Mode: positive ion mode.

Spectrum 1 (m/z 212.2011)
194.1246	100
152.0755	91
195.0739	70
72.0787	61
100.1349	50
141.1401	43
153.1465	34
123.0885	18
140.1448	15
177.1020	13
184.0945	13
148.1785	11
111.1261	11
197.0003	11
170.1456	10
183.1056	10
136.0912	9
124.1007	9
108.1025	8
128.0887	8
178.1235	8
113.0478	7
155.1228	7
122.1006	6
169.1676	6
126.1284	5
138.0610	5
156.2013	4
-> Tentative composition C13H26NO+. Much of the strong signal is not assigned to this ion. RT = 2656 s

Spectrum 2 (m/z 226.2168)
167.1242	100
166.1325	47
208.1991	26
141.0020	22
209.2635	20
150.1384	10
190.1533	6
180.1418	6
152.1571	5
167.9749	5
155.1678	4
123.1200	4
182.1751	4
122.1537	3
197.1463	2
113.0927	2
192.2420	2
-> Tentative composition C14H28NO+. This scan alone may not settle the call. Much of the strong signal is not assigned to this ion. RT = 2660 s

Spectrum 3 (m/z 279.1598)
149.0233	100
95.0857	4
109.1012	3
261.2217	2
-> Tentatively Dibutyl phthalate, CCCCOC(=O)c1ccccc1C(=O)OCCCC or a related isomer (C16H22O4, [M+H]+). Class: Benzene and substituted derivatives. RT = 2742 s.
Annotated peaks: 149.0233: C8H5O3+
Ranked candidates for C16H22O4 [M+H]+: Dibutyl phthalate, CCCCOC(=O)c1ccccc1C(=O)OCCCC (0.51); Diisobutyl phthalate, CC(C)COC(=O)c1ccccc1C(=O)OCC(C)C (0.07); MEHP, CCCCC(CC)COC(=O)c1ccccc1C(=O)O (0.05); none of these (0.37)

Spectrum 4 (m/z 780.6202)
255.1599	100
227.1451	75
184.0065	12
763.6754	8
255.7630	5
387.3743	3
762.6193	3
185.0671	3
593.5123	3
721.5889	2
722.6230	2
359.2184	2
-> Likely formula C42H82O11 ([M+NH4]+, ion C42H86NO11+). This scan alone may not settle the call. RT = 2762 s.
Annotated peaks: 255.1599: C14H23O4+
Ranked candidates for C42H82O11 [M+NH4]+: CCCCCCCCCCCCCC(=O)OCCOCCOCCOCCOCCOCCOCCOCCOC(=O)CCCCCCCCCCC (in silico) (0.17); none of these (0.83)

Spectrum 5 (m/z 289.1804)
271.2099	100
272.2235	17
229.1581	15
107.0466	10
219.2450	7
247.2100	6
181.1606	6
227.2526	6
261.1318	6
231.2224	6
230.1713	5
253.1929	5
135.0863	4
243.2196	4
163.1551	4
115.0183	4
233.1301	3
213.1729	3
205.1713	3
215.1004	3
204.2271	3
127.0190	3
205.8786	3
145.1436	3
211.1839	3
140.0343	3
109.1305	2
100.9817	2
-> Tentative composition C18H25O3+. Much of the strong signal is not assigned to this ion. RT = 2851 s

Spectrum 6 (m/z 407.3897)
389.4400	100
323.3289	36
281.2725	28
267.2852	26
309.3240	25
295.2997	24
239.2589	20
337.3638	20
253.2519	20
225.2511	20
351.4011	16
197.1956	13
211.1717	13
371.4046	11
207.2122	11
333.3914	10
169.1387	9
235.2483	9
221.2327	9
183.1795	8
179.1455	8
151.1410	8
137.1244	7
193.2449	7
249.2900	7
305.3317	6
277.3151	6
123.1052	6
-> Ion formula C27H51O2+; adduct and structure open. This scan alone may not settle the call. Much of the strong signal is not assigned to this ion. RT = 2853 s

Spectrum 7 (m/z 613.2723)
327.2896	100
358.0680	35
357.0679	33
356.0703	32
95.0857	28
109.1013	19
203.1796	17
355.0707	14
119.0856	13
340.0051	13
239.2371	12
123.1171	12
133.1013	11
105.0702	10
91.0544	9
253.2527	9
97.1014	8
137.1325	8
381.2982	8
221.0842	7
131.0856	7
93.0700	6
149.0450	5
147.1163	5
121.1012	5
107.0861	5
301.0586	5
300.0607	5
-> By mass alone: 147.1163 C11H15+, 137.1325 C10H17+, 133.1013 C10H13+, 131.0856 C10H11+, 123.1171 C9H15+, 121.1012 C9H13+, 119.0856 C9H11+, 109.1013 C8H13+, 107.0861 C8H11+, 105.0702 C8H9+, 97.1014 C7H13+, 95.0857 C7H11+, 93.0700 C7H9+, 91.0544 C7H7+. RT = 2906 s

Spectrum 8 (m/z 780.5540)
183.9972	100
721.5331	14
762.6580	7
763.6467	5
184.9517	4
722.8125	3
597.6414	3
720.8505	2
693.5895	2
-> Tentative composition C44H79NO8P+. This scan alone may not settle the call. Much of the strong signal is not assigned to this ion. RT = 2910 s

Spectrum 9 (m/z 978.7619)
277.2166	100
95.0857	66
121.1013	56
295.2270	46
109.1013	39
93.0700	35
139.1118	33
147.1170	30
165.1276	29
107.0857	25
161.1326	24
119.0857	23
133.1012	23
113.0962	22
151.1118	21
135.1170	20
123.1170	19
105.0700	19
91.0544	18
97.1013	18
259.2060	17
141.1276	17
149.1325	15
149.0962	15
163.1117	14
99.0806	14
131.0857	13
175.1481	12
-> Likely formula C57H100O11 ([M+NH4]+, ion C57H104NO11+). Class: Glycerolipids. RT = 2967 s.
Annotated peaks: 295.2270: C18H31O3+; 277.2166: C18H29O2+; 259.2060: C18H27O+; 175.1481: C13H19+; 165.1276: C11H17O+; 163.1117: C11H15O+; 161.1326: C12H17+; 151.1118: C10H15O+; 149.1325: C11H17+; 149.0962: C10H13O+; 147.1170: C11H15+; 141.1276: C9H17O+; 139.1118: C9H15O+; 135.1170: C10H15+; 133.1012: C10H13+; 131.0857: C10H11+; 123.1170: C9H15+; 121.1013: C9H13+; 119.0857: C9H11+; 113.0962: C7H13O+; 109.1013: C8H13+; 107.0857: C8H11+; 105.0700: C8H9+; 99.0806: C6H11O+; 97.1013: C7H13+; 95.0857: C7H11+; 93.0700: C7H9+; 91.0544: C7H7+

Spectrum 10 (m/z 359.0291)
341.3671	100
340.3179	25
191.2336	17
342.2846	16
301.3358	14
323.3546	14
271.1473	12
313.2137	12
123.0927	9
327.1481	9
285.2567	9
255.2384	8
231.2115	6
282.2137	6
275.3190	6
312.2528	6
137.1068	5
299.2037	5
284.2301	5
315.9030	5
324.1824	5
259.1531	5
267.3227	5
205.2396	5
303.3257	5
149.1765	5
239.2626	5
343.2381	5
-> By mass alone: 137.1068 C8H13N2+, 123.0927 C7H11N2+. RT = 2976 s

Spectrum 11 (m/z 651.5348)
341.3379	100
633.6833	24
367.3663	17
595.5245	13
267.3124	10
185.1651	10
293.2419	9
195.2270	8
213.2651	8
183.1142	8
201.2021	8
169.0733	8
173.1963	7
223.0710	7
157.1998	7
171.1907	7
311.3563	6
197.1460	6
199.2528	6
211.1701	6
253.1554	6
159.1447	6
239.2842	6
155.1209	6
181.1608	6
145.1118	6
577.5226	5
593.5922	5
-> Ion formula C43H71O4+; adduct and structure open. This scan alone may not settle the call. Much of the strong signal is not assigned to this ion. RT = 2978 s

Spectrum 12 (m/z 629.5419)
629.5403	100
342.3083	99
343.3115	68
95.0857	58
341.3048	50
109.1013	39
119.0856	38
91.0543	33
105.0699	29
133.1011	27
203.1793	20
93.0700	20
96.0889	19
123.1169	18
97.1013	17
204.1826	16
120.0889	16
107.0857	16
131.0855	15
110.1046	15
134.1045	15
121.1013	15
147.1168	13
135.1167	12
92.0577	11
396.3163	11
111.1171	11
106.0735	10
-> By mass alone: 147.1168 C11H15+, 135.1167 C10H15+, 133.1011 C10H13+, 131.0855 C10H11+, 123.1169 C9H15+, 121.1013 C9H13+, 119.0856 C9H11+, 111.1171 C8H15+, 109.1013 C8H13+, 107.0857 C8H11+, 105.0699 C8H9+, 97.1013 C7H13+, 95.0857 C7H11+, 93.0700 C7H9+, 91.0543 C7H7+. Often a marker: 91.0543 (benzyl or tropylium); isomers are possible. RT = 3016 s

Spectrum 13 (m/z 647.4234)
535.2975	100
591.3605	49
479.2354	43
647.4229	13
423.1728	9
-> Mass differences fit C4H8 to 591.3605. Formula candidates: C30H63O14+ 0.55. If right, neutral C30H62O14, [M+H]+. Under C30H63O14+: fragment formulas: 591.3605 C26H55O14+, 535.2975 C22H47O14+, 479.2354 C18H39O14+, 423.1728 C14H31O14+. RT = 3044 s

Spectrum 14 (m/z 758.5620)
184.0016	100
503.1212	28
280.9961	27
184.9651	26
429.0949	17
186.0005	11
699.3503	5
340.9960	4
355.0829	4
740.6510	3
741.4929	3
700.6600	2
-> Formula candidates: C42H82NO6P2+ 0.16. RT = 3055 s

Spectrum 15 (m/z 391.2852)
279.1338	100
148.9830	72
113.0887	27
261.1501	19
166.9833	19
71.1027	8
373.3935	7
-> Tentative composition C24H39O4+. Much of the strong signal is not assigned to this ion. RT = 3059 s

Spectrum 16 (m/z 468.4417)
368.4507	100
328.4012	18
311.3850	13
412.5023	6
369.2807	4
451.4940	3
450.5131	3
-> Ion formula C29H58NO3+; adduct and structure open. This scan alone may not settle the call. Much of the strong signal is not assigned to this ion. RT = 3075 s

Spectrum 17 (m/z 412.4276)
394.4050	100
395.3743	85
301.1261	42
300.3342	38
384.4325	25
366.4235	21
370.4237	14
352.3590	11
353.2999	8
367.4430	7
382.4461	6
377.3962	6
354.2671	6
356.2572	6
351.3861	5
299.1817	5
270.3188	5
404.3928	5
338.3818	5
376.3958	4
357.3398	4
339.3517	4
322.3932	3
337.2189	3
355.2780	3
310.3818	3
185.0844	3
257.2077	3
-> Mass differences fit CO to 384.4325, CH2O2 to 366.4235. RT = 3091 s

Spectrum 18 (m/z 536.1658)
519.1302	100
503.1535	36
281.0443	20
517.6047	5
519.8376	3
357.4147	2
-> Likely siloxane background ion. This scan alone may not settle the call. RT = 3116 s

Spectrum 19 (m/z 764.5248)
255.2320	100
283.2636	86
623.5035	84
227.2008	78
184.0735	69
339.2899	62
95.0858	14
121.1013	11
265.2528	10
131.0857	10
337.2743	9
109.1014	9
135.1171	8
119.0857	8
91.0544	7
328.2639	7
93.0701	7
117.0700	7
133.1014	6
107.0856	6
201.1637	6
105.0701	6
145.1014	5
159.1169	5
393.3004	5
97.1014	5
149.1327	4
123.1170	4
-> Tentative composition C43H75NO8P+. This scan alone may not settle the call. RT = 3125 s.
Annotated peaks: 623.5035: C41H67O4+; 393.3004: C24H41O4+; 339.2899: C21H39O3+; 337.2743: C21H37O3+; 328.2639: C22H34NO+; 283.2636: C18H35O2+; 265.2528: C18H33O+; 255.2320: C16H31O2+; 227.2008: C14H27O2+; 201.1637: C15H21+; 184.0735: C5H15NO4P+; 159.1169: C12H15+; 149.1327: C11H17+; 145.1014: C11H13+; 135.1171: C10H15+; 133.1014: C10H13+; 131.0857: C10H11+; 121.1013: C9H13+; 119.0857: C9H11+; 117.0700: C9H9+; 109.1014: C8H13+; 107.0856: C8H11+; 105.0701: C8H9+; 97.1014: C7H13+; 95.0858: C7H11+; 93.0701: C7H9+; 91.0544: C7H7+

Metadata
Species: Homo sapiens
Mass spectrometer: LTQ Orbitrap Velos
Run details: method: lipidomics LC-MS/MS, HSST3 column, positive mode; treatment: icMERS-CoV infection; time: 0 h; material: primary lung fibroblasts
Dataset: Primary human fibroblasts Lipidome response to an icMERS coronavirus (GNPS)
